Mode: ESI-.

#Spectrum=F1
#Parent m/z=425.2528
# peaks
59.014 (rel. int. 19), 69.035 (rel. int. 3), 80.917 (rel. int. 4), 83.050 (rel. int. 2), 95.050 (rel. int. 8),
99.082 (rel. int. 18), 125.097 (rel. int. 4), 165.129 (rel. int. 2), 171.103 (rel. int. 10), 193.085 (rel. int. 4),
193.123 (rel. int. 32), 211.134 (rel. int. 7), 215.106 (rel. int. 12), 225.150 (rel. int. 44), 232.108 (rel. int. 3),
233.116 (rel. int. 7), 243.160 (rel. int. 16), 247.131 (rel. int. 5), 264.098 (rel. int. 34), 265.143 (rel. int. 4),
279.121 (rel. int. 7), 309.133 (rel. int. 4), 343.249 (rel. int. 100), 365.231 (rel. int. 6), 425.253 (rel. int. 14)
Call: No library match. No formula scored well. By mass alone: 171.103 C9H15O3-, 99.082 C6H11O-, 95.050 C6H7O-, 59.014 C2H3O2-. Collision energy 27.5.

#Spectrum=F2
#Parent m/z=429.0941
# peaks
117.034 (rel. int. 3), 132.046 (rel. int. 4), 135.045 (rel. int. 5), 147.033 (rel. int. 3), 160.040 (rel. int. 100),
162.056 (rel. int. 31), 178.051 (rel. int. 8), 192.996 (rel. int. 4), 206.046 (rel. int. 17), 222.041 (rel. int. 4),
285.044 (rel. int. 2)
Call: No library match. Ranked ion formulas (unconfirmed): C20H17N2O9- (91% of fragment height). Top candidate: [M-H]- of C20H18N2O9. If C20H17N2O9-: fragment formulas: 222.041 C10H8NO5-, 206.046 C10H8NO4-, 178.051 C9H8NO3-, 162.056 C9H8NO2-, 160.040 C9H6NO2-, 135.045 C8H7O2-. Collision energy 27.5.

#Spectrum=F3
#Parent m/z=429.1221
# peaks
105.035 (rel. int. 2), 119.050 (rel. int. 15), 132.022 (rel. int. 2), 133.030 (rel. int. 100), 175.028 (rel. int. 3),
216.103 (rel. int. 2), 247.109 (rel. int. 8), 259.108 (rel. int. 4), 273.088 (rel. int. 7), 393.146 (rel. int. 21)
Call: Ion formula probably C22H22ClN2O5-. Collision energy 27.5.
Fragment ions: 119.050 = C8H7O- | 133.030 = C8H5O2- | 247.109 = C13H15N2O3- loss of C9H7ClO2 | 273.088 = C14H13N2O4- loss of C8H9ClO | 393.146 = C22H21N2O5- loss of HCl

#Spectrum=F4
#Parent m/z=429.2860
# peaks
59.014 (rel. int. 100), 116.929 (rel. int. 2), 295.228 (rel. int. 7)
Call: Likely formula C23H42O7 ([M-H]-, ion C23H41O7-). Likely class: Fatty Acyls. Collision energy 27.5.
Fragment ions: 59.014 = C2H3O2- | 295.228 = C18H31O3- loss of C5H10O4

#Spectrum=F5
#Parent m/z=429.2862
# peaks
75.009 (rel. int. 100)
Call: Ion formula probably C23H41O7-. Collision energy 27.5.
Fragment ions: 75.009 = C2H3O3-

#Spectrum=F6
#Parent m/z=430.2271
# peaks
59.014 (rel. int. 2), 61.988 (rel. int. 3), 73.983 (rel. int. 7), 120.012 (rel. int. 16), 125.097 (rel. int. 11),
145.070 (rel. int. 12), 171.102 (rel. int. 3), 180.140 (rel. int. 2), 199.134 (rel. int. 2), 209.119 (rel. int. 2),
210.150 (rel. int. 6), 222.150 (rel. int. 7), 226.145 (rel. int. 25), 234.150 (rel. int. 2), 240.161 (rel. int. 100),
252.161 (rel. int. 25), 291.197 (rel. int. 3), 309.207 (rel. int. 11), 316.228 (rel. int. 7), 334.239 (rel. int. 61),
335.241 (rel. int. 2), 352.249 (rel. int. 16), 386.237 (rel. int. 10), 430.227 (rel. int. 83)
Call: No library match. Ranked ion formulas (unconfirmed): C21H36NO6S- (88% of fragment height). Top candidate: [M-H]- of C21H37NO6S. If C21H36NO6S-: assigned ions: 386.237 C20H36NO4S-, 352.249 C20H34NO4-, 334.239 C20H32NO3-, 316.228 C20H30NO2-, 309.207 C18H29O4-, 252.161 C14H22NO3-, 240.161 C13H22NO3-, 226.145 C12H20NO3-, 222.150 C13H20NO2-, 210.150 C12H20NO2-, 145.070 C7H13OS-, 125.097 C8H13O-, 120.012 C3H6NO2S-. Collision energy 27.5.

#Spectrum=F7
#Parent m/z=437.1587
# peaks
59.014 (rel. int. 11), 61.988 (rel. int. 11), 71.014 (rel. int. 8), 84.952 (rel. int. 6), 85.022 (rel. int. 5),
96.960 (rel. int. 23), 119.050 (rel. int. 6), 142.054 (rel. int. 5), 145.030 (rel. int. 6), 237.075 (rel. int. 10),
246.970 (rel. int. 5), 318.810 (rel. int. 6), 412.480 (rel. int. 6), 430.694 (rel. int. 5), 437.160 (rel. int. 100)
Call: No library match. No formula scored well. By mass alone: 71.014 C3H3O2-, 59.014 C2H3O2-. Collision energy 27.5.

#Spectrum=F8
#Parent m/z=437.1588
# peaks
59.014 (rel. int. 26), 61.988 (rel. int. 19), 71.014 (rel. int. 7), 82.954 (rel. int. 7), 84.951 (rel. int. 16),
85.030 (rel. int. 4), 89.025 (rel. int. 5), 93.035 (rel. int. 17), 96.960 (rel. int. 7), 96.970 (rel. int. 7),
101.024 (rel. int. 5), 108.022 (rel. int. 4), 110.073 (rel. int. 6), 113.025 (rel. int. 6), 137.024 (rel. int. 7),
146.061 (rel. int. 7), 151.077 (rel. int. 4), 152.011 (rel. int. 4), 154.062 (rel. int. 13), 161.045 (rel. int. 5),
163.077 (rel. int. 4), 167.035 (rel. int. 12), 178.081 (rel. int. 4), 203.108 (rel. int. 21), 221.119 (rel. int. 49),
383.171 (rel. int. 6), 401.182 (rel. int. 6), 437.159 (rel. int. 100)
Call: Ion formula probably C19H30ClO9-. Collision energy 27.5.
Fragment ions: 59.014 = C2H3O2- | 71.014 = C3H3O2- | 82.954 = ClO3- | 85.030 = C4H5O2- | 89.025 = C3H5O3- | 93.035 = C6H5O- | 96.970 = CH2ClO3- | 101.024 = C4H5O3- | 113.025 = C5H5O3- | 137.024 = C7H5O3- | 151.077 = C9H11O2- | 161.045 = C6H9O5- | 167.035 = C8H7O4- | 203.108 = C13H15O2- | 383.171 = C19H27O8- loss of H3ClO | 401.182 = C19H29O9- loss of HCl | 437.159 = precursor

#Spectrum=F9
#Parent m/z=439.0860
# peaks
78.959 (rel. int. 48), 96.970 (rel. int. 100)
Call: Ion formula probably C12H24O15P-. Collision energy 27.5.
Fragment ions: 78.959 = O3P- | 96.970 = H2O4P-

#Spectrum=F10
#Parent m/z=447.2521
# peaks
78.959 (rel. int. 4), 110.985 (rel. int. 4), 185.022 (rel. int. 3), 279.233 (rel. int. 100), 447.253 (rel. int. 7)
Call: Tentatively CCCCCC=CCC=CCCCCCCCC(=O)OCC(O)COP(=O)(O)OC or a related isomer (C22H41O7P, [M-H]-). Likely class: Glycerophospholipids. Collision energy 27.5.
Fragment ions: 78.959 = O3P- | 279.233 = C18H31O2- loss of C4H9O5P | 447.253 = precursor
Possible structures for C22H41O7P [M-H]- (probability): CCCCCC=CCC=CCCCCCCCC(=O)OCC(O)COP(=O)(O)OC 0.56 | CCCCCC=CCC=CCCCCCCCC(=O)OC(CO)COP(=O)(O)OC (in silico) 0.06 | not listed 0.38

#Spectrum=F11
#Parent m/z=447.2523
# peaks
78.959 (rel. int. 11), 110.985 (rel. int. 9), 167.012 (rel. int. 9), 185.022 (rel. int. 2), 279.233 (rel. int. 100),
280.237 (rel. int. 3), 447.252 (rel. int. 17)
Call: Tentatively CCCCCC=CCC=CCCCCCCCC(=O)OCC(O)COP(=O)(O)OC or a related isomer (C22H41O7P, [M-H]-). Likely class: Glycerophospholipids. Collision energy 27.5.
Fragment ions: 78.959 = O3P- | 110.985 = CH4O4P- | 167.012 = C4H8O5P- | 279.233 = C18H31O2- loss of C4H9O5P | 447.252 = precursor
Possible structures for C22H41O7P [M-H]- (probability): CCCCCC=CCC=CCCCCCCCC(=O)OCC(O)COP(=O)(O)OC 0.56 | CCCCCC=CCC=CCCCCCCCC(=O)OC(CO)COP(=O)(O)OC (in silico) 0.06 | not listed 0.38

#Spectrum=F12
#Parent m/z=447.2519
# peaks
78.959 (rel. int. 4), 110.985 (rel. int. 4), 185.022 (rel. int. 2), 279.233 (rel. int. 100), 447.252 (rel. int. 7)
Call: Tentatively CCCCCC=CCC=CCCCCCCCC(=O)OCC(O)COP(=O)(O)OC or a related isomer (C22H41O7P, [M-H]-). Likely class: Glycerophospholipids. Collision energy 27.5.
Fragment ions: 78.959 = O3P- | 279.233 = C18H31O2- loss of C4H9O5P | 447.252 = precursor
Possible structures for C22H41O7P [M-H]- (probability): CCCCCC=CCC=CCCCCCCCC(=O)OCC(O)COP(=O)(O)OC 0.56 | CCCCCC=CCC=CCCCCCCCC(=O)OC(CO)COP(=O)(O)OC (in silico) 0.06 | not listed 0.38

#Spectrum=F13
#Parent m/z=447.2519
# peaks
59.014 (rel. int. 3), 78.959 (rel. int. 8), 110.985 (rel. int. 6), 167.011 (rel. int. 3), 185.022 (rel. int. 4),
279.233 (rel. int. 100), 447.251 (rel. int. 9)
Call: Tentatively CCCCCC=CCC=CCCCCCCCC(=O)OCC(O)COP(=O)(O)OC or a related isomer (C22H41O7P, [M-H]-). Likely class: Glycerophospholipids. Collision energy 27.5.
Fragment ions: 78.959 = O3P- | 110.985 = CH4O4P- | 279.233 = C18H31O2- loss of C4H9O5P | 447.251 = precursor
Possible structures for C22H41O7P [M-H]- (probability): CCCCCC=CCC=CCCCCCCCC(=O)OCC(O)COP(=O)(O)OC 0.56 | CCCCCC=CCC=CCCCCCCCC(=O)OC(CO)COP(=O)(O)OC (in silico) 0.06 | not listed 0.38

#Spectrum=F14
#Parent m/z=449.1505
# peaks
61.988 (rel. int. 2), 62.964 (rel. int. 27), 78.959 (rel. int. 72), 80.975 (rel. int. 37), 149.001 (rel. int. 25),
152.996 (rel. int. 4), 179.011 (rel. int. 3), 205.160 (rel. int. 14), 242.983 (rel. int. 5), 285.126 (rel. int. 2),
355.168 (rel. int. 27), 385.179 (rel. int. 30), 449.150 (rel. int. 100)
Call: Likely formula C19H32O8P2 ([M-H]-, ion C19H31O8P2-). Collision energy 27.5.
Fragment ions: 78.959 = O3P- | 80.975 = H2O3P- | 149.001 = C4H6O4P- | 152.996 = C3H6O5P- | 179.011 = C5H8O5P- | 205.160 = C14H21O- | 242.983 = C5H9O7P2- | 355.168 = C18H28O5P- loss of CH3O3P | 449.150 = precursor

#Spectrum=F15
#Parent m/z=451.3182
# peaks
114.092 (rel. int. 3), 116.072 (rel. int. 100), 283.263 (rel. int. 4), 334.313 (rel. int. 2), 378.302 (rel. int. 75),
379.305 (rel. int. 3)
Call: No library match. Ranked ion formulas (unconfirmed): C25H43N2O5- (81% of fragment height). By mass alone: 116.072 C5H10NO2-. Collision energy 27.5.

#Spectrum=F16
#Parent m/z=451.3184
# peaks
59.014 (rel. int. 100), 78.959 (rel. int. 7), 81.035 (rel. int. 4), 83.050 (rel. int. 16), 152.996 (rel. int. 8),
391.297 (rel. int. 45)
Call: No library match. Ranked ion formulas (unconfirmed): C23H48O6P- (89% of fragment height); C25H43N2O5- (75% of fragment height). Top candidate: [M-H]- of C23H49O6P. If C23H48O6P-: fragments: 391.297 C21H44O4P-, 152.996 C3H6O5P-, 83.050 C5H7O-, 81.035 C5H5O-, 78.959 O3P-, 59.014 C2H3O2-. Precursor loses C2H4O2 to 391.297. Collision energy 27.5.

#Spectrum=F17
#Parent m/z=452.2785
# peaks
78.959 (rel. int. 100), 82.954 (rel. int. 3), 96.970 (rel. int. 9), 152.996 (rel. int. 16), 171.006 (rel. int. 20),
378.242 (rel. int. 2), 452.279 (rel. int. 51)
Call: Likely GPNAE 16:0, CCCCCCCCCCCCCCCC(=O)NCCOP(=O)(O)OCC(O)CO or a close isomer (C21H44NO7P, [M-H]-). Likely class: Glycerophospholipids. Collision energy 27.5.
Fragment ions: 78.959 = O3P- | 96.970 = H2O4P- | 152.996 = C3H6O5P- | 171.006 = C3H8O6P- | 452.279 = precursor
Possible structures for C21H44NO7P [M-H]- (probability): GPNAE 16:0, CCCCCCCCCCCCCCCC(=O)NCCOP(=O)(O)OCC(O)CO 0.79 | CCCCCCCCCCCCCCCC(=O)C(CN)OP(=O)(O)OCC(O)CO 0.09 | not listed 0.12

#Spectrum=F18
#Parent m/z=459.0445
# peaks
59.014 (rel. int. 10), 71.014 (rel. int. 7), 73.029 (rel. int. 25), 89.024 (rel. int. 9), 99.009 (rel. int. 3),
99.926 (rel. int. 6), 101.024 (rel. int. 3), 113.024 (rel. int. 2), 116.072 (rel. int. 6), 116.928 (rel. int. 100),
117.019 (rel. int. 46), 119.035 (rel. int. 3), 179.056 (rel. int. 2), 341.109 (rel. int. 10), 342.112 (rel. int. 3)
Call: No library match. No formula scored well. By mass alone: 117.019 C4H5O4-, 116.072 C5H10NO2-, 89.024 C3H5O3-, 73.029 C3H5O2-, 71.014 C3H3O2-, 59.014 C2H3O2-. Collision energy 27.5.

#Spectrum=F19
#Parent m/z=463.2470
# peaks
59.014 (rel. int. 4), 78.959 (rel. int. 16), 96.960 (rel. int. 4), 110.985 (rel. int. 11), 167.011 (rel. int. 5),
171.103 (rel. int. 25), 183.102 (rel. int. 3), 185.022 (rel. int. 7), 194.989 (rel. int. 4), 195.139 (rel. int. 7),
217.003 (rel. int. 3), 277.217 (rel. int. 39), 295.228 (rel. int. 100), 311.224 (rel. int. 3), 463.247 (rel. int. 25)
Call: Likely formula C22H41O8P ([M-H]-, ion C22H40O8P-). Likely class: Glycerophospholipids. Collision energy 27.5.
Fragment ions: 78.959 = O3P- | 110.985 = CH4O4P- | 167.011 = C4H8O5P- | 171.103 = C9H15O3- | 185.022 = C4H10O6P- | 195.139 = C12H19O2- | 277.217 = C18H29O2- loss of C4H11O6P | 295.228 = C18H31O3- loss of C4H9O5P | 463.247 = precursor
Possible structures for C22H41O8P [M-H]- (probability): CCCCCC1OC1CC=CCCCCCCCC(=O)OCC(O)COP(=O)(O)OC (in silico) 0.17 | CCCCCC(O)C=CC=CCCCCCCCC(=O)OC(CO)COP(=O)(O)OC (in silico) 0.03 | not listed 0.80

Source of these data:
Study organism: Zea mays
MS platform: Q Exactive
Data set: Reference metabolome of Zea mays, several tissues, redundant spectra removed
